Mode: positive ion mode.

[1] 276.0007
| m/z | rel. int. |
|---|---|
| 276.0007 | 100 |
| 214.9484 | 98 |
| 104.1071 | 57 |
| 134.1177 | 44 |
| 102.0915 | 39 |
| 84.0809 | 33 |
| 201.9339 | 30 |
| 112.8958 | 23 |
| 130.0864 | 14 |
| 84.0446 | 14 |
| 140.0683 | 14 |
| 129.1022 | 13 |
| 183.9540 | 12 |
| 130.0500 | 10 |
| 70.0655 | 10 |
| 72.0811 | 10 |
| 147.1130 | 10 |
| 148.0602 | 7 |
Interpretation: Ion formula probably C5H13KNNaO6P+. Another ion of the same compound would help confirm this. (p = 0.88). It comes off at 0.3 min.
Peaks: 70.0655 C4H8N+ | 72.0811 C4H10N+ | 84.0446 C4H6NO+ | 84.0809 C5H10N+ | 102.0915 C5H12NO+ | 130.0500 C5H8NO3+ | 140.0683 C5H11NNaO2+ | 183.9540 C2H5KNNaO3P+ (C3H8O3 lost) | 214.9484 C3H6KNaO5P+ (C2H7NO lost) | 276.0007 precursor

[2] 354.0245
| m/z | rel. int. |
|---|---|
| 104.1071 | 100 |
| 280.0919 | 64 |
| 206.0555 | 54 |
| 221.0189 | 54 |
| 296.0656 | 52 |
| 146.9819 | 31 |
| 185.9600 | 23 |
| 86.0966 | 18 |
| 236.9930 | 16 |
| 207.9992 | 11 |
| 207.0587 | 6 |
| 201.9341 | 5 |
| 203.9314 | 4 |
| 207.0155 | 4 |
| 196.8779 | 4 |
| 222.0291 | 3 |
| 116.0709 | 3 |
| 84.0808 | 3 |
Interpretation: Fragments with one fitting formula: 104.1071 C5H14NO+, 86.0966 C5H12N+. It comes off at 0.3 min.

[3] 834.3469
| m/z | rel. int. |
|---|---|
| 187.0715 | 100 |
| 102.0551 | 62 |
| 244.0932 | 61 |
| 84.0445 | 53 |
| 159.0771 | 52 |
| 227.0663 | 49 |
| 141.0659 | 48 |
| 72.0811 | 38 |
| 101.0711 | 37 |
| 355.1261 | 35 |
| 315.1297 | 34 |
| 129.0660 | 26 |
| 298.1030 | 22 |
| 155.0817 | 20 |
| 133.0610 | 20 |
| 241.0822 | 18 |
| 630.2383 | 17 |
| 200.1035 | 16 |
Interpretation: Fragments with one fitting formula: 159.0771 C6H11N2O3+, 155.0817 C7H11N2O2+, 141.0659 C6H9N2O2+, 129.0660 C5H9N2O2+, 102.0551 C4H8NO2+, 101.0711 C4H9N2O+, 84.0445 C4H6NO+, 72.0811 C4H10N+. It comes off at 0.5 min.

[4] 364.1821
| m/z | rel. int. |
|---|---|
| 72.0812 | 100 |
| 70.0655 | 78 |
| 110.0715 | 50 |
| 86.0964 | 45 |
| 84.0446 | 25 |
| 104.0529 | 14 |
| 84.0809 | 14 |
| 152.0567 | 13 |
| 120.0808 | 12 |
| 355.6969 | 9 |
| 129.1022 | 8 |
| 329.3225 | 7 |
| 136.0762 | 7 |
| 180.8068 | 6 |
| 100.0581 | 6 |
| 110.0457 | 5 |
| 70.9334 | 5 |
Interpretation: Fragments with one fitting formula: 136.0762 C8H10NO+, 129.1022 C6H13N2O+, 120.0808 C8H10N+, 110.0715 C5H8N3+, 86.0964 C5H12N+, 84.0809 C5H10N+, 84.0446 C4H6NO+, 72.0812 C4H10N+, 70.0655 C4H8N+. Candidate ion formulas, none certain: C13H26N5O7+, score 0.25. It comes off at 1.8 min.

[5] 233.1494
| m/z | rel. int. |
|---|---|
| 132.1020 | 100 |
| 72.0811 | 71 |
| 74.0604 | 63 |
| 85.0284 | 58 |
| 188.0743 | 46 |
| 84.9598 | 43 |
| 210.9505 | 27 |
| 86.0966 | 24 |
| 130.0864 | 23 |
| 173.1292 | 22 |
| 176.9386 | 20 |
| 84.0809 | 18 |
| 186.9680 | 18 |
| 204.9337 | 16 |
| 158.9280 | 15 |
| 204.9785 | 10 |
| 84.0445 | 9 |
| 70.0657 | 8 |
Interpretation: Likely formula C10H20N2O4 ([M+H]+, ion C10H21N2O4+). (p = 0.79). It comes off at 1.0 min.
Peaks: 70.0657 C4H8N+ | 72.0811 C4H10N+ | 74.0604 C3H8NO+ | 84.0445 C4H6NO+ | 84.0809 C5H10N+ | 85.0284 C4H5O2+ | 86.0966 C5H12N+ | 130.0864 C6H12NO2+ | 132.1020 C6H14NO2+ | 173.1292 C8H17N2O2+ (C2H4O2 lost)

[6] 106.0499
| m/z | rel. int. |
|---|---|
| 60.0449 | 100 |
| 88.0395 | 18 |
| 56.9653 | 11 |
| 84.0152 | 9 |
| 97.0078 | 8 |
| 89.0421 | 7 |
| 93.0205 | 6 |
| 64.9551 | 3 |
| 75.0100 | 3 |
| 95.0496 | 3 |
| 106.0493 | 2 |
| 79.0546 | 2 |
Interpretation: Tentatively SERINE, NC(CO)C(=O)O (C3H7NO3, [M+H]+). (p = 0.67). It comes off at 1.4 min.
Candidates for C3H7NO3 [M+H]+, with the chance of each: 0.67 SERINE, NC(CO)C(=O)O | 0.33 not listed
Peaks: 60.0449 C2H6NO+ (CH2O2 lost) | 88.0395 C3H6NO2+ (H2O lost) | 106.0493 precursor

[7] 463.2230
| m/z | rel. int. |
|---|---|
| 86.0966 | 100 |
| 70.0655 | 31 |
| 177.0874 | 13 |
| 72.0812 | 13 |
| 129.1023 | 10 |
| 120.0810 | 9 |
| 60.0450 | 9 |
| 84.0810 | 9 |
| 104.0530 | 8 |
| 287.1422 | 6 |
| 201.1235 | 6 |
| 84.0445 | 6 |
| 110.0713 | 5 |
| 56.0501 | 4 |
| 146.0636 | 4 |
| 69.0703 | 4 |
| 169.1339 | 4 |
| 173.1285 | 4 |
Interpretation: Candidate ion formulas, none certain: C27H31N2O5+, score 0.53. If right, neutral C27H30N2O5, [M+H]+. Assuming C27H31N2O5+: assigned ions: 287.1422 C21H19O+, 201.1235 C9H17N2O3+, 177.0874 C6H13N2O4+, 129.1023 C6H13N2O+, 120.0810 C8H10N+, 86.0966 C5H12N+, 84.0810 C5H10N+, 84.0445 C4H6NO+, 72.0812 C4H10N+, 70.0655 C4H8N+, 69.0703 C5H9+, 60.0450 C2H6NO+, 56.0501 C3H6N+. It comes off at 3.0 min.

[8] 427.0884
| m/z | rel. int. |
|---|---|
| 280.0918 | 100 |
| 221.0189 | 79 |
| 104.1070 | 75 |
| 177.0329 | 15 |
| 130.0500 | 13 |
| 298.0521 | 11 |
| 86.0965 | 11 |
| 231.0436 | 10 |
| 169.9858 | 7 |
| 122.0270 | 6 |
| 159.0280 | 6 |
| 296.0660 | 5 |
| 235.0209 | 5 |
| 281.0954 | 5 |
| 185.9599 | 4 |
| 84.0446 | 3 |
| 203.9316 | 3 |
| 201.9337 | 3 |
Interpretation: Fragments with one fitting formula: 130.0500 C5H8NO3+, 104.1070 C5H14NO+, 86.0965 C5H12N+. It comes off at 0.3 min.
